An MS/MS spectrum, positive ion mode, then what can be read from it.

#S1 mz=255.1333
- Vs >70%: 145.0753 [C9H9N2+] / 192.0637
- S 30-70%: 130.0632 / 131.0658 / 146.0578 / 147.0909 [C9H11N2+] / 148.0765 [C9H10NO+] / 159.0932 / 219.1114 [C12H15N2O2+] / 237.1209 / 239.1351
- M 10-30%: 132.0697 / 133.0740 / 134.0839 [C8H10N2+•] / 146.0850 [C9H10N2+•] / 147.0660 [C6H11O4+] / 157.0766 [C10H9N2+] / 158.0815 [C7H12NO3+] / 161.1031 / 165.0997 / 171.0890 / 173.1053 / 176.0699 [C10H10NO2+] / 180.0742 / 184.0722 [C9H12O4+•] / 193.0666 / 221.1302 / 237.1608
Interpretation: Ion formula probably C12H19N2O4+. Confidence 0.61. RT 198 s.
Structure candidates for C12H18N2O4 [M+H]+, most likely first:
- Midodrine, COc1ccc(OC)c(C(O)CNC(=O)CN)c1, p=8%
- O=C(CO)Nc1cccc(N(CCO)CCO)c1 (in silico), p=3%
- something else, p=89%

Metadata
Organism: Solanum tuberosum
MS platform: maXis Impact
Preparation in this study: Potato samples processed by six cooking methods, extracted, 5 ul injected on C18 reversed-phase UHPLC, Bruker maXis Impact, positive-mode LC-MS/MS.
Run details: flesh color: White; method: C18 reversed-phase, positive polarity, maXis Impact; strain: Russet Burbank; material: potato tuber; treatment: Fries
Data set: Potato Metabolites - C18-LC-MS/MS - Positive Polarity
